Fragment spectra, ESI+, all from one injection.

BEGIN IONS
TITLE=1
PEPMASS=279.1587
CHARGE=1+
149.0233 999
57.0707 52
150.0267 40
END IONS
[M+H]+ of C16H22O4; a weak lead is Dibutyl phthalate, CCCCOC(=O)c1ccccc1C(=O)OCCCC or something close to it. Confidence 0.55. RT 276 s. CE 35.
Possible structures for C16H22O4 [M+H]+ (probability): Dibutyl phthalate, CCCCOC(=O)c1ccccc1C(=O)OCCCC: 55%; Diisobutyl phthalate, CC(C)COC(=O)c1ccccc1C(=O)OCC(C)C: 11%; something else: 34%
Peaks: 57.0707 = C4H9+; 149.0233 = C8H5O3+

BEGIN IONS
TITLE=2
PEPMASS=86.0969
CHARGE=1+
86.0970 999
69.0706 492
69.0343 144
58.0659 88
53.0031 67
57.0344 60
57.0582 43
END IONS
Neutral losses: NH3 to 69.0706, C2H4 to 58.0659. Formula: undetermined. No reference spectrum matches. RT 276 s. CE 35.

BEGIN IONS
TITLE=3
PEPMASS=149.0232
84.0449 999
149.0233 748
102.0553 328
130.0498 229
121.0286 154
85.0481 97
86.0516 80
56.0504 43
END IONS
Tentative composition C8H5O3+. May be an in-source fragment. Some main peaks are unassigned, so the spectrum may be mixed. RT 276 s. CE 35.

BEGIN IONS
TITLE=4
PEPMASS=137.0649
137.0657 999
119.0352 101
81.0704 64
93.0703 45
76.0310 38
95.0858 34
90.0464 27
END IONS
The ion is C5H6N5+. The selected precursor is its M+1 isotope peak. RT 279 s. CE 35.

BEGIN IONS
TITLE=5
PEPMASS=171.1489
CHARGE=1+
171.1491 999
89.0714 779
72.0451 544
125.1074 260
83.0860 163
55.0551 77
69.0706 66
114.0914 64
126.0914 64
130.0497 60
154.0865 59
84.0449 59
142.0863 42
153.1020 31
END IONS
[M+H]+ of C9H18N2O; a weak lead is 3-Cyclohexyl-1,1-dimethylurea, CN(C)C(=O)NC1CCCCC1 or something close to it. Confidence 0.55. RT 281 s. CE 35.
Possible structures for C9H18N2O [M+H]+ (probability): 3-Cyclohexyl-1,1-dimethylurea, CN(C)C(=O)NC1CCCCC1: 32%; something else: 68%
Peaks: 55.0551 = C4H7+; 69.0706 = C5H9+; 72.0451 = C3H6NO+; 83.0860 = C6H11+; 84.0449 = C4H6NO+; 89.0714 = C3H9N2O+; 114.0914 = C6H12NO+; 125.1074 = C7H13N2+; 126.0914 = C7H12NO+; 171.1491 = C9H19N2O+ (precursor)

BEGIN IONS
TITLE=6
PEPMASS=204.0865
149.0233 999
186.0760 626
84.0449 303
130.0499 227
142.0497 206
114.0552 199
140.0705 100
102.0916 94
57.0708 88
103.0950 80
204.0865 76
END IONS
Ion C8H14NO5+, likely [M+H]+ of C8H13NO5; structure open. Confidence 0.87. RT 282 s. CE 35.
Possible structures for C8H13NO5 [M+H]+ (probability): CC(C(O)O)N1C(=O)CCC1C(=O)O (in silico): 8%; 1-(2,3-dihydroxypropyl)-5-oxopyrrolidine-2-carboxylic acid, O=C(O)C1CCC(=O)N1CC(O)CO: 6%; something else: 86%
Peaks: 57.0708 = C4H9+; 84.0449 = C4H6NO+; 102.0916 = C5H12NO+; 114.0552 = C5H8NO2+; 130.0499 = C5H8NO3+; 140.0705 = C7H10NO2+; 142.0497 = C6H8NO3+; 186.0760 = C8H12NO4+; 204.0865 = C8H14NO5+ (precursor)

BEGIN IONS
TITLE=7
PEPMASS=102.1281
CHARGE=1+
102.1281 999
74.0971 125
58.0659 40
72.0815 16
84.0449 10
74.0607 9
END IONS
Likely Triethylamine, CCN(CC)CC (C6H15N, [M+H]+). Confidence 0.77. RT 282 s. CE 35.
Possible structures for C6H15N [M+H]+ (probability): Triethylamine, CCN(CC)CC: 77%; something else: 23%
Peaks: 58.0659 = C3H8N+; 72.0815 = C4H10N+; 74.0971 = C4H12N+; 102.1281 = C6H16N+ (precursor)

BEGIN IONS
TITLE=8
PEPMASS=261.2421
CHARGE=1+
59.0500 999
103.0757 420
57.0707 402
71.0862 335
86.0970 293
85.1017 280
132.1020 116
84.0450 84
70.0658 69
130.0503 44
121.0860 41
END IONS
By mass alone: 103.0757 C5H11O2+, 85.1017 C6H13+, 71.0862 C5H11+. Formula: undetermined. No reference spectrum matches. RT 284 s. CE 35.

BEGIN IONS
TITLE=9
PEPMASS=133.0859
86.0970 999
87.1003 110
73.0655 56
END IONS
By mass alone: 73.0655 C4H9O+. Formula: undetermined. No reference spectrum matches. RT 284 s. CE 35.

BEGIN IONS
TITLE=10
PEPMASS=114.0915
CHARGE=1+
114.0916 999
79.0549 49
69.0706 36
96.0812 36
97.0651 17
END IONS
Likely Caprolactam, OC1=NCCCCC1 (C6H11NO, [M+H]+). Confidence 0.72. RT 285 s. CE 35.
Possible structures for C6H11NO [M+H]+ (probability): Caprolactam, OC1=NCCCCC1: 72%; something else: 28%
Peaks: 69.0706 = C5H9+; 79.0549 = C6H7+; 96.0812 = C6H10N+; 97.0651 = C6H9O+; 114.0916 = C6H12NO+ (precursor)

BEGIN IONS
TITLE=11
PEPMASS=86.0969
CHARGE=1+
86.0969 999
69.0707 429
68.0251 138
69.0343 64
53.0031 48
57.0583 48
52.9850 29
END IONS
Tentative composition C5H12N+. Confidence 0.72. RT 286 s. CE 35.
Possible structures for C5H11N [M+H]+ (probability): Piperidine, C1CCNCC1: 8%; pent-1-en-2-amine, C=C(N)CCC: 4%; something else: 88%
Peaks: 69.0707 = C5H9+; 86.0969 = C5H12N+ (precursor)

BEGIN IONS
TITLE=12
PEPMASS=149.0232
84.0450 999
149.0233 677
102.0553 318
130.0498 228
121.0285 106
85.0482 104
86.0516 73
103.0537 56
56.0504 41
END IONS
Tentative composition C8H5O3+. May be an in-source fragment. Some main peaks are unassigned, so the spectrum may be mixed. RT 286 s. CE 35.

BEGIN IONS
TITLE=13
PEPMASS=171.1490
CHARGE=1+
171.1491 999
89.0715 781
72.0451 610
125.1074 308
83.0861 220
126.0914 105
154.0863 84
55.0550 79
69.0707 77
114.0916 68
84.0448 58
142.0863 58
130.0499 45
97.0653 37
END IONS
[M+H]+ of C9H18N2O; a weak lead is 3-Cyclohexyl-1,1-dimethylurea, CN(C)C(=O)NC1CCCCC1 or something close to it. Confidence 0.55. RT 291 s. CE 35.
Possible structures for C9H18N2O [M+H]+ (probability): 3-Cyclohexyl-1,1-dimethylurea, CN(C)C(=O)NC1CCCCC1: 31%; something else: 69%
Peaks: 55.0550 = C4H7+; 69.0707 = C5H9+; 72.0451 = C3H6NO+; 83.0861 = C6H11+; 84.0448 = C4H6NO+; 89.0715 = C3H9N2O+; 97.0653 = C6H9O+; 114.0916 = C6H12NO+; 125.1074 = C7H13N2+; 126.0914 = C7H12NO+; 171.1491 = C9H19N2O+ (precursor)

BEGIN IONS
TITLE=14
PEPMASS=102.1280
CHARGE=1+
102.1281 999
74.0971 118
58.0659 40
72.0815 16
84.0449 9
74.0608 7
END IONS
Likely Triethylamine, CCN(CC)CC (C6H15N, [M+H]+). Likely class: Organonitrogen compounds. Confidence 0.77. RT 291 s. CE 35.
Possible structures for C6H15N [M+H]+ (probability): Triethylamine, CCN(CC)CC: 77%; something else: 23%
Peaks: 58.0659 = C3H8N+; 72.0815 = C4H10N+; 74.0971 = C4H12N+; 102.1281 = C6H16N+ (precursor)

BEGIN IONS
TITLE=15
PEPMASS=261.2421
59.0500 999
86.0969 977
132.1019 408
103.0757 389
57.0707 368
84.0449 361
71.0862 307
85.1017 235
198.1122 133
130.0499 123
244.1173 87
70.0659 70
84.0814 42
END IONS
By mass alone: 103.0757 C5H11O2+, 85.1017 C6H13+, 71.0862 C5H11+. Formula: undetermined. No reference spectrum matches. RT 293 s. CE 35.

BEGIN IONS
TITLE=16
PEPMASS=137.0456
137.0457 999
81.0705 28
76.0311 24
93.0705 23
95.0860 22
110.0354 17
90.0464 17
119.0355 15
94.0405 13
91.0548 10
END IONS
Ion C5H5N4O+, likely [M+H]+ of C5H4N4O; structure open. RT 294 s. CE 35.

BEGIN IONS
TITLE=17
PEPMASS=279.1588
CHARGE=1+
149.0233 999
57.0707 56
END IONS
[M+H]+ of C16H22O4; a weak lead is Dibutyl phthalate, CCCCOC(=O)c1ccccc1C(=O)OCCCC or something close to it. Likely class: Benzene and substituted derivatives. Confidence 0.55. RT 295 s. CE 35.
Possible structures for C16H22O4 [M+H]+ (probability): Dibutyl phthalate, CCCCOC(=O)c1ccccc1C(=O)OCCCC: 55%; Diisobutyl phthalate, CC(C)COC(=O)c1ccccc1C(=O)OCC(C)C: 11%; something else: 34%
Peaks: 57.0707 = C4H9+; 149.0233 = C8H5O3+

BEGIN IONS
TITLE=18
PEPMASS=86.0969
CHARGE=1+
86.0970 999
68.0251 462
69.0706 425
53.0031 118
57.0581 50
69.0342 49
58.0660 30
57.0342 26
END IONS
Tentative composition C5H12N+. RT 295 s. CE 35.

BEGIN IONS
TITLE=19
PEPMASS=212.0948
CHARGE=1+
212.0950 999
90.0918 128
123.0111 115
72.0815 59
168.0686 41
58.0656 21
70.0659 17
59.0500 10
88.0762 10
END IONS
The ion is C7H18NO4S+. Confidence 1.00. RT 296 s. CE 35.
Possible structures for C7H17NO4S [M+H]+ (probability): C[N+](C)(CCO)CCCS(=O)(=O)[O-]: 30%; something else: 70%
Peaks: 58.0656 = C3H8N+; 59.0500 = C3H7O+; 70.0659 = C4H8N+; 72.0815 = C4H10N+; 88.0762 = C4H10NO+; 90.0918 = C4H12NO+; 123.0111 = C3H7O3S+; 168.0686 = C5H14NO3S+; 212.0950 = C7H18NO4S+ (precursor)

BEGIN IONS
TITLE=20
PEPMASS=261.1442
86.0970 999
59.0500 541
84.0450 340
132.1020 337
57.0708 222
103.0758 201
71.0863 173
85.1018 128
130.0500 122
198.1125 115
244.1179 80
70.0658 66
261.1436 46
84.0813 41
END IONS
Likely gamma-Glutamylleucine, CC(C)CC(NC(=O)CCC(N)C(=O)O)C(=O)O or a close isomer (C11H20N2O5, [M+H]+). Confidence 0.78. The spectrum may be mixed. RT 300 s. CE 35.
Possible structures for C11H20N2O5 [M+H]+ (probability): gamma-Glutamylleucine, CC(C)CC(NC(=O)CCC(N)C(=O)O)C(=O)O: 47%; gamma-Glu-Ile, CCC(C)C(NC(=O)CCC(N)C(=O)O)C(=O)O: 16%; something else: 37%
Peaks: 57.0708 = C4H9+; 59.0500 = C3H7O+; 70.0658 = C4H8N+; 71.0863 = C5H11+; 84.0450 = C4H6NO+; 84.0813 = C5H10N+; 85.1018 = C6H13+; 86.0970 = C5H12N+; 103.0758 = C5H11O2+; 130.0500 = C5H8NO3+; 132.1020 = C6H14NO2+; 198.1125 = C10H16NO3+; 244.1179 = C11H18NO5+; 261.1436 = C11H21N2O5+ (precursor)

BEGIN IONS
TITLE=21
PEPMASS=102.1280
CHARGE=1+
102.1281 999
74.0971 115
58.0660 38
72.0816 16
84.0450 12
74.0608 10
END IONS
Likely Triethylamine, CCN(CC)CC (C6H15N, [M+H]+). Confidence 0.77. RT 301 s. CE 35.
Possible structures for C6H15N [M+H]+ (probability): Triethylamine, CCN(CC)CC: 77%; something else: 23%
Peaks: 58.0660 = C3H8N+; 72.0816 = C4H10N+; 74.0971 = C4H12N+; 102.1281 = C6H16N+ (precursor)

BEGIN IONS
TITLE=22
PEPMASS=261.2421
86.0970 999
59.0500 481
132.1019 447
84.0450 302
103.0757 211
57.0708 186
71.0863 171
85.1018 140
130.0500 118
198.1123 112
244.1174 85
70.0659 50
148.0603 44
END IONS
By mass alone: 103.0757 C5H11O2+, 85.1018 C6H13+. Formula: undetermined. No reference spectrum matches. RT 303 s. CE 35.

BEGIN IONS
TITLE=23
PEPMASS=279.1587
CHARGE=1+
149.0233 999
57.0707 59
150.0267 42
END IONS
[M+H]+ of C16H22O4; a weak lead is Dibutyl phthalate, CCCCOC(=O)c1ccccc1C(=O)OCCCC or something close to it. Likely class: Benzene and substituted derivatives. Confidence 0.55. RT 304 s. CE 35.
Possible structures for C16H22O4 [M+H]+ (probability): Dibutyl phthalate, CCCCOC(=O)c1ccccc1C(=O)OCCCC: 55%; Diisobutyl phthalate, CC(C)COC(=O)c1ccccc1C(=O)OCC(C)C: 11%; something else: 34%
Peaks: 57.0707 = C4H9+; 149.0233 = C8H5O3+

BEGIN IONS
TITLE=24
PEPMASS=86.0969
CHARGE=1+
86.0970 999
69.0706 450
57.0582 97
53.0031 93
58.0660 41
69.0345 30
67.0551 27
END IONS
Neutral losses: NH3 to 69.0706. By mass alone: 69.0706 C5H9+. Formula: undetermined. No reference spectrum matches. RT 305 s. CE 35.

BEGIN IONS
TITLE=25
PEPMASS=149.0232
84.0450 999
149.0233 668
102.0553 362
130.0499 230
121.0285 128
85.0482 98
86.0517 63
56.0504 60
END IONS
Tentative composition C8H5O3+. May be an in-source fragment. Some main peaks are unassigned, so the spectrum may be mixed. RT 305 s. CE 35.

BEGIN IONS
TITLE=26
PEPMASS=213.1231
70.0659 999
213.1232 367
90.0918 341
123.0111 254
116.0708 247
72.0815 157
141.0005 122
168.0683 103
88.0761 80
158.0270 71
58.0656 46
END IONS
[M+H]+ of C10H16N2O3; a weak lead is Pro-Pro, O=C(O)C1CCCN1C(=O)C1CCCN1 or something close to it. Confidence 0.53. RT 306 s. CE 35.
Possible structures for C10H16N2O3 [M+H]+ (probability): Pro-Pro, O=C(O)C1CCCN1C(=O)C1CCCN1: 53%; something else: 47%
Peaks: 58.0656 = C3H8N+; 70.0659 = C4H8N+; 72.0815 = C4H10N+; 88.0761 = C4H10NO+; 90.0918 = C4H12NO+; 116.0708 = C5H10NO2+; 213.1232 = C10H17N2O3+ (precursor)

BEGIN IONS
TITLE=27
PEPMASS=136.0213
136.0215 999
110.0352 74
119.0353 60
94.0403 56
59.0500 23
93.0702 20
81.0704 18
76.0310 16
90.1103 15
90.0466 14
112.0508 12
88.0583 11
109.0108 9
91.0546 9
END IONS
Tentative composition C7H6NS+. The call may need more than this one scan. RT 311 s. CE 35.

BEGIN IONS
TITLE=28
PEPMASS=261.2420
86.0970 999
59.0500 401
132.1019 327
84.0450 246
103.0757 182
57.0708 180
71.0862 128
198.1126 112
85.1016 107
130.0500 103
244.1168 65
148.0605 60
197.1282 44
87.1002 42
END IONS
By mass alone: 103.0757 C5H11O2+, 85.1016 C6H13+. Formula: undetermined. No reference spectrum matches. RT 312 s. CE 35.

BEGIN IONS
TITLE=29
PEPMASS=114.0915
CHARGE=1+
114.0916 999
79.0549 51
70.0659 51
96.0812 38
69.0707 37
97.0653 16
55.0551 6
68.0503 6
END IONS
[M+H]+ of C6H11NO; best candidate, uncertain: Caprolactam, OC1=NCCCCC1. Confidence 0.69. RT 313 s. CE 35.
Possible structures for C6H11NO [M+H]+ (probability): Caprolactam, OC1=NCCCCC1: 69%; something else: 31%
Peaks: 55.0551 = C4H7+; 68.0503 = C4H6N+; 69.0707 = C5H9+; 70.0659 = C4H8N+; 79.0549 = C6H7+; 96.0812 = C6H10N+; 97.0653 = C6H9O+; 114.0916 = C6H12NO+ (precursor)

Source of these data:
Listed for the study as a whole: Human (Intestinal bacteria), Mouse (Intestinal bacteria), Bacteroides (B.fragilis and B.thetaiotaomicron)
Mass spectrometer: Thermo Q-Exactive HF
Study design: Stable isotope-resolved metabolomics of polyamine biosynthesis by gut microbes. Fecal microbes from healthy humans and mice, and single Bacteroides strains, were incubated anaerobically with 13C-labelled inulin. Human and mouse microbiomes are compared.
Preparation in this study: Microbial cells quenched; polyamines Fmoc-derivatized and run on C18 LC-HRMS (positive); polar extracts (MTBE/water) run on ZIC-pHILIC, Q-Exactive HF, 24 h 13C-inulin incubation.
Treatment: 13C-labelled inulin tracer
Time: 24 h
Material: microbial cells
Method: HILIC-HRMS
Data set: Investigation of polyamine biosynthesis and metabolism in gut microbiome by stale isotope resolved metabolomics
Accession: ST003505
